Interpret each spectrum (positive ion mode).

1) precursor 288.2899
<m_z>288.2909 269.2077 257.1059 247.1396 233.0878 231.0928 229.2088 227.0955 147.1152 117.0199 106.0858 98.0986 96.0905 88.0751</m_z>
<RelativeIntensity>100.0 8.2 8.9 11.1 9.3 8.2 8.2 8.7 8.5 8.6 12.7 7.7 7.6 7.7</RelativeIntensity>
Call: Ion formula probably C17H38NO2+. Elutes at 301 s.

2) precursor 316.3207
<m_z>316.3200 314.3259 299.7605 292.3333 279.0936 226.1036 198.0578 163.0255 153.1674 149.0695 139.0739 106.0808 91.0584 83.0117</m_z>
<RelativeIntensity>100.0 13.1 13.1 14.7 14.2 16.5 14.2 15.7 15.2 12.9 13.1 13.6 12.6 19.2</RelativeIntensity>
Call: Ion formula probably C19H42NO2+. This scan alone may not settle the call. Some main peaks are unassigned, so the spectrum may be mixed. Elutes at 328 s.

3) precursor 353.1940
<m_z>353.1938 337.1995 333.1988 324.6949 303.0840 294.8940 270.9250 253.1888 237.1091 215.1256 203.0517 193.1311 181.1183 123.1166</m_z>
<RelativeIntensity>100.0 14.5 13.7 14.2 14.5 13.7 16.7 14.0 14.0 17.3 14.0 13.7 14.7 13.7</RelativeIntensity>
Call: Ion formula probably C17H30NaO6+. This ion alone may not settle the call. Elutes at 289 s.

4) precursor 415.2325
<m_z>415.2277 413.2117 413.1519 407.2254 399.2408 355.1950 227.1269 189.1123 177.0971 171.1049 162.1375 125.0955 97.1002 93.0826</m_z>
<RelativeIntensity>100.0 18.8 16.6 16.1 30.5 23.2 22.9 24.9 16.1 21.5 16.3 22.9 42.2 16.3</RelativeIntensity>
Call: Ion formula probably C21H35O8+. This ion alone may not settle the call. Some main peaks are unassigned, so the spectrum may be mixed. Elutes at 263 s.

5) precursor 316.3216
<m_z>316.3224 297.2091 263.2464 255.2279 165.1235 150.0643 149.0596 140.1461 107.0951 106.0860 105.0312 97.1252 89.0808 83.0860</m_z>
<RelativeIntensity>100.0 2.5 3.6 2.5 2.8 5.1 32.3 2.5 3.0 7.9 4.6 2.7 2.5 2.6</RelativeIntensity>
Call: Ion formula probably C19H42NO2+. This scan alone may not settle the call. Elutes at 333 s.

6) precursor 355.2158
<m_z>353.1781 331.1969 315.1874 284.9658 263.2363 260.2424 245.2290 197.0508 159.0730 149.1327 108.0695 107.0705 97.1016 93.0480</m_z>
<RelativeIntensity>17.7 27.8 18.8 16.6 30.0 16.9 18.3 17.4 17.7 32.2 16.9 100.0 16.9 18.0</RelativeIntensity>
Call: Ion formula probably C16H35O6S+. This scan alone may not settle the call. Some main peaks are unassigned, so the spectrum may be mixed. Elutes at 353 s.

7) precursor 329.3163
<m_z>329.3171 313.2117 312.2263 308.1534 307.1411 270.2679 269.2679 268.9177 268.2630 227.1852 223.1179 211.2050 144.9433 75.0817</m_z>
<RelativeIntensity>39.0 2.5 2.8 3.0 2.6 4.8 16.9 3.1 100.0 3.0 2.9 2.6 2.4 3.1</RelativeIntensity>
<label>"C19H41N2O2+ precursor" "" "" "" "" "" "" "" "C17H34NO+" "" "" "" "" ""</label>
Call: [M+H]+ of C19H40N2O2; probably N,N-dimethyl-3-(tetradecanoylamino)propan-1-amine oxide, CCCCCCCCCCCCCC(=O)NCCC[N+](C)(C)[O-] or a near isomer. Likely class: Fatty Acyls. Confidence 0.77. Elutes at 323 s.
Candidates for C19H40N2O2 [M+H]+, with the chance of each: N,N-dimethyl-3-(tetradecanoylamino)propan-1-amine oxide, CCCCCCCCCCCCCC(=O)NCCC[N+](C)(C)[O-], p=0.77; none of these, p=0.23

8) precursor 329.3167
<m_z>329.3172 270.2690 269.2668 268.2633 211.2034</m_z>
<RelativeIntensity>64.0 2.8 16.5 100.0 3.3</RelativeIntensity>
<label>"C19H41N2O2+ precursor" "" "" "C17H34NO+" ""</label>
Call: [M+H]+ of C19H40N2O2; probably N,N-dimethyl-3-(tetradecanoylamino)propan-1-amine oxide, CCCCCCCCCCCCCC(=O)NCCC[N+](C)(C)[O-] or a near isomer. Confidence 0.79. Elutes at 320 s.
Candidates for C19H40N2O2 [M+H]+, with the chance of each: N,N-dimethyl-3-(tetradecanoylamino)propan-1-amine oxide, CCCCCCCCCCCCCC(=O)NCCC[N+](C)(C)[O-], p=0.79; none of these, p=0.21

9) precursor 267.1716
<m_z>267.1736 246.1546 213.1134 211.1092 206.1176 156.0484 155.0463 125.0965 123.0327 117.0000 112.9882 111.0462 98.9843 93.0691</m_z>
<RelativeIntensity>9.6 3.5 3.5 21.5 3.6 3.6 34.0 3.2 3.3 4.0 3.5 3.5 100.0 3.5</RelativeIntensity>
<label>"C12H28O4P+ precursor" "" "" "C8H20O4P+" "" "" "C4H12O4P+" "" "" "" "" "" "H4O4P+" ""</label>
Call: [M+H]+ of C12H27O4P, probably Tributyl phosphate, CCCCOP(=O)(OCCCC)OCCCC. Likely class: Organic phosphoric acids and derivatives. Confidence 0.88. Elutes at 349 s.
Candidates for C12H27O4P [M+H]+, with the chance of each: Tributyl phosphate, CCCCOP(=O)(OCCCC)OCCCC, p=0.88; none of these, p=0.12

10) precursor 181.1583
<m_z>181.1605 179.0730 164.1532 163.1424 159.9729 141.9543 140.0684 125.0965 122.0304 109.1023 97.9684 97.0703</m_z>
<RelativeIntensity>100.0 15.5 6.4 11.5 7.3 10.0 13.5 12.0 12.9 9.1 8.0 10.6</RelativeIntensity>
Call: Ion formula probably C12H21O+. This scan alone may not settle the call. Elutes at 327 s.

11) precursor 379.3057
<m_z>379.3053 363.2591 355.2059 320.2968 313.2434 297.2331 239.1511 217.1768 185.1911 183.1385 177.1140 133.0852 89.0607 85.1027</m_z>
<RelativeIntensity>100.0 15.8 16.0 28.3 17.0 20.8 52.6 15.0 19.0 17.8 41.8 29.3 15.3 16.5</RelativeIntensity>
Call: Ion formula probably C20H43O6+. This scan alone may not settle the call. Elutes at 345 s.

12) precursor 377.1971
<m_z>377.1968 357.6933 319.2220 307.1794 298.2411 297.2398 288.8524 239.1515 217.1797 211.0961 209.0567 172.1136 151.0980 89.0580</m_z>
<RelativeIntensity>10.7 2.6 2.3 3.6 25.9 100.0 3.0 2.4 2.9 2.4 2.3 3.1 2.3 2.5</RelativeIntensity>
<label>"C16H34NaO6S+ precursor" "" "" "" "" "C16H34NaO3+" "" "" "" "" "" "" "" ""</label>
Call: C16H34NaO6S+; most likely C16H34O6S as [M+Na]+. No structure assigned. Confidence 0.84. Elutes at 352 s.
Candidates for C16H34O6S [M+Na]+, with the chance of each: 2-(2-dodecoxyethoxy)ethyl hydrogen sulfate, CCCCCCCCCCCCOCCOCCOS(=O)(=O)O, p=0.46; none of these, p=0.54

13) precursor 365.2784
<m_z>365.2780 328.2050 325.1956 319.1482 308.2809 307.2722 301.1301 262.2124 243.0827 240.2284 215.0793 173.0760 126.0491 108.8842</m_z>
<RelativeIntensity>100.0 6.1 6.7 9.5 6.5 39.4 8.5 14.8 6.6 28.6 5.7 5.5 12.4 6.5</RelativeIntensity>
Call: Tentatively Lauramidopropyl betaine, CCCCCCCCCCCC(=O)NCCC[N+](C)(C)CC(=O)[O-] or a related isomer (C19H38N2O3, [M+Na]+). Elutes at 280 s.

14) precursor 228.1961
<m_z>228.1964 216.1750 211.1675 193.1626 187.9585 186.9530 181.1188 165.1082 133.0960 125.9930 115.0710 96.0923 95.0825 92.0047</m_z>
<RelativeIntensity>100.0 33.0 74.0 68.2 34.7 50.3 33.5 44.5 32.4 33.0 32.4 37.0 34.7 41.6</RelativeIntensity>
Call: Ion formula probably C13H26NO2+. Some main peaks are unassigned, so the spectrum may be mixed. Elutes at 273 s.

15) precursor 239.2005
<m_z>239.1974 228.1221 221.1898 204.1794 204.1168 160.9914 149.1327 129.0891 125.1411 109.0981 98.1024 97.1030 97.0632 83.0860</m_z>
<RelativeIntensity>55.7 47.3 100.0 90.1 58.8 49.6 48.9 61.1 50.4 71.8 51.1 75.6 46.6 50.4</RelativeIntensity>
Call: The ion is C15H27O2+. Some main peaks are unassigned, so the spectrum may be mixed. Elutes at 330 s.

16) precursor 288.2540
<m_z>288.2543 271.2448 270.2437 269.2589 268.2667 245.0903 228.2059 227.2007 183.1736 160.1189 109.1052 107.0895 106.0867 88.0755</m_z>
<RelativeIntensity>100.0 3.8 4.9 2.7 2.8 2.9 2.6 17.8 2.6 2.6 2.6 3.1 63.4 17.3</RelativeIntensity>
<label>"C16H34NO3+ precursor" "" "C16H32NO2+" "" "" "" "" "C14H27O2+" "C12H23O+" "" "" "" "C4H12NO2+" "C4H10NO+"</label>
Call: Tentatively Lauryl diethanolamide, CCCCCCCCCCCC(=O)N(CCO)CCO or a related isomer (C16H33NO3, [M+H]+). This scan alone may not settle the call. Confidence 0.51. Elutes at 316 s.
Candidates for C16H33NO3 [M+H]+, with the chance of each: Lauryl diethanolamide, CCCCCCCCCCCC(=O)N(CCO)CCO, p=0.51; none of these, p=0.49

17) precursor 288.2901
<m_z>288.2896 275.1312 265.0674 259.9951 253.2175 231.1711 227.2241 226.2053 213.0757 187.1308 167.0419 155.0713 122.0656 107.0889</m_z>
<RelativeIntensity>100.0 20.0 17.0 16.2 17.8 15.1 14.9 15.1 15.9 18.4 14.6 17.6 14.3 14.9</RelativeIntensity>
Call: Ion formula probably C17H38NO2+. This scan alone may not settle the call. Some main peaks are unassigned, so the spectrum may be mixed. Elutes at 293 s.

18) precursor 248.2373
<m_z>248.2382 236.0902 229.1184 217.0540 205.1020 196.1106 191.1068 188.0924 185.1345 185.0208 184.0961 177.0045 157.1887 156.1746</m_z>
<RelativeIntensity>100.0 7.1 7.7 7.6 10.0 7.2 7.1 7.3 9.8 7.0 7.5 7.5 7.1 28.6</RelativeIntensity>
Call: Ion formula probably C17H30N+. Elutes at 270 s.

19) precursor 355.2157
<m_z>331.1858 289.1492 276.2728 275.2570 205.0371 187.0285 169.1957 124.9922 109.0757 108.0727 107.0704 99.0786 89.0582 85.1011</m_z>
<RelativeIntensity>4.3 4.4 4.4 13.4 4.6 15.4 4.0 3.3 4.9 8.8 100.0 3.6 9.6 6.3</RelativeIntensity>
<label>"" "C14H25O4S+" "" "C16H35O3+" "" "C4H11O6S+" "C12H25+" "" "" "" "C4H11O3+" "" "C4H9O2+" "C6H13+"</label>
Call: [M+H]+ of C16H34O6S; probably 2-(2-dodecoxyethoxy)ethyl hydrogen sulfate, CCCCCCCCCCCCOCCOCCOS(=O)(=O)O or a near isomer. Likely class: Organic sulfuric acids and derivatives. Confidence 0.72. Elutes at 350 s.
Candidates for C16H34O6S [M+H]+, with the chance of each: 2-(2-dodecoxyethoxy)ethyl hydrogen sulfate, CCCCCCCCCCCCOCCOCCOS(=O)(=O)O, p=0.72; none of these, p=0.28

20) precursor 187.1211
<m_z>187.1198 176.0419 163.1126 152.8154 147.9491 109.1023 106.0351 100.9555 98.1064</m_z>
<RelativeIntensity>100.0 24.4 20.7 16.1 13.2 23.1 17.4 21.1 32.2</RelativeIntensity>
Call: Ion formula probably C10H16N2Na+. This ion alone may not settle the call. Elutes at 265 s.

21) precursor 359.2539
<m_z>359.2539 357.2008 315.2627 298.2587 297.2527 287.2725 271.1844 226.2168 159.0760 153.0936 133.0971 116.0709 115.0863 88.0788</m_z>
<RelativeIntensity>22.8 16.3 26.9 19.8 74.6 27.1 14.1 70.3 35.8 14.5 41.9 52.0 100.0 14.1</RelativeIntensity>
<label>"C18H35N2O5+ precursor" "" "C17H35N2O3+" "" "C17H33N2O2+" "" "" "C14H28NO+" "C6H11N2O3+" "" "C5H13N2O2+" "C5H10NO2+" "C5H11N2O+" ""</label>
Call: Ion formula probably C18H35N2O5+. Confidence 0.57. Elutes at 282 s.

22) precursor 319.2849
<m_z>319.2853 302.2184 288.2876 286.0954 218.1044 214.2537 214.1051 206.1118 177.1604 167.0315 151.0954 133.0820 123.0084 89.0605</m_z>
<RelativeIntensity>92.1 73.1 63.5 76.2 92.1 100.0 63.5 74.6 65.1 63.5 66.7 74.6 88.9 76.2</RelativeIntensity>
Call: The ion is C18H39O4+. This scan alone may not settle the call. Elutes at 356 s.

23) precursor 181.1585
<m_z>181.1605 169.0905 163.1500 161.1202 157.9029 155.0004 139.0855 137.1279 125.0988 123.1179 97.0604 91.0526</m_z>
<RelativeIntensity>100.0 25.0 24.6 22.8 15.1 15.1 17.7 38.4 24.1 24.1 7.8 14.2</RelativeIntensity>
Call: Ion formula probably C12H21O+. Elutes at 324 s.

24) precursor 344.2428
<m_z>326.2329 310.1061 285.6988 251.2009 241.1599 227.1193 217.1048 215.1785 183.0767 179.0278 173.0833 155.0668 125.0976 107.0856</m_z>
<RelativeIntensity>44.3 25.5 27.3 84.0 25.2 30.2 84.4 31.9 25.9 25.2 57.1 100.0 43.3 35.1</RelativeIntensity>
<label>"C18H32NO4+" "" "" "C16H27O2+" "C17H21O+" "" "C10H17O5+" "C16H23+" "" "" "" "" "C8H13O+" "C8H11+"</label>
Call: Ion formula probably C18H34NO5+. This scan alone may not settle the call. Confidence 0.73. Elutes at 248 s.

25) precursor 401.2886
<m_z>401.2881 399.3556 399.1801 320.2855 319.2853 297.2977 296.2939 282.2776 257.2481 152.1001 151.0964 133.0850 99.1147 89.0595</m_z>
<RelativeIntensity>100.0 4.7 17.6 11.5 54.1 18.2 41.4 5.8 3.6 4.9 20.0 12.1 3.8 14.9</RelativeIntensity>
<label>"C22H41O6+ precursor" "" "" "" "C18H39O4+" "" "" "" "C16H33O2+" "" "C6H15O4+" "" "" ""</label>
Call: Ion formula probably C22H41O6+. This scan alone may not settle the call. Confidence 0.87. Elutes at 353 s.

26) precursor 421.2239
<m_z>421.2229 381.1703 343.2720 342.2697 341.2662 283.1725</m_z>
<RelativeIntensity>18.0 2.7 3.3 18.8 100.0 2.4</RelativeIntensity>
<label>"C18H38NaO7S+ precursor" "" "" "" "C18H38NaO4+" ""</label>
Call: [M+Na]+ of C18H38O7S; probably 2-[2-(2-dodecoxyethoxy)ethoxy]ethyl hydrogen sulfate, CCCCCCCCCCCCOCCOCCOCCOS(=O)(=O)O or a near isomer. Confidence 0.72. Elutes at 354 s.
Candidates for C18H38O7S [M+Na]+, with the chance of each: 2-[2-(2-dodecoxyethoxy)ethoxy]ethyl hydrogen sulfate, CCCCCCCCCCCCOCCOCCOCCOS(=O)(=O)O, p=0.72; none of these, p=0.28

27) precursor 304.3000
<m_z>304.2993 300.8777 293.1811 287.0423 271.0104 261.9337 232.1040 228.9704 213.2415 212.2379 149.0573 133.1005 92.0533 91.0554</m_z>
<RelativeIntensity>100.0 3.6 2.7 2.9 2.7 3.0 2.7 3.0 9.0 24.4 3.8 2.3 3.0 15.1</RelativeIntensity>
<label>"C21H38N+ precursor" "" "" "" "" "" "" "" "" "C14H30N+" "" "C10H13+" "" "C7H7+"</label>
Call: Ion formula probably C21H38N+. This scan alone may not settle the call. Confidence 0.87. Elutes at 352 s.

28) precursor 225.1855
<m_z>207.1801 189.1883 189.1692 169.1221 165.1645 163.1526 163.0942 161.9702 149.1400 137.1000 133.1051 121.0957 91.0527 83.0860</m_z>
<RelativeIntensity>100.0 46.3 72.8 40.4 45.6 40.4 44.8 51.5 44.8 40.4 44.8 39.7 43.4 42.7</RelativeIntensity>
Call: Ion formula probably C14H25O2+. Some main peaks are unassigned, so the spectrum may be mixed. Elutes at 310 s.

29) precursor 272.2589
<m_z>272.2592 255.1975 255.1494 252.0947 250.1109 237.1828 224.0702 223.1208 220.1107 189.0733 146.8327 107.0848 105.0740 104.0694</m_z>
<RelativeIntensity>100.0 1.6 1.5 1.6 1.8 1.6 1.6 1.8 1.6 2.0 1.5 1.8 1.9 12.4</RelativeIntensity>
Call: Ion formula probably C16H34NO2+. Elutes at 294 s.

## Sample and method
Organism: Homo sapiens
MS platform: maXis
Study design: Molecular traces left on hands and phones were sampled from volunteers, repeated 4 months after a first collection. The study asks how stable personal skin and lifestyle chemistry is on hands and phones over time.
Method: maXis Impact, ESI positive
Material: phone surface swab
Time: 4 months after first collection (Time2)
Extract: ethanol-water (1:1)
Project: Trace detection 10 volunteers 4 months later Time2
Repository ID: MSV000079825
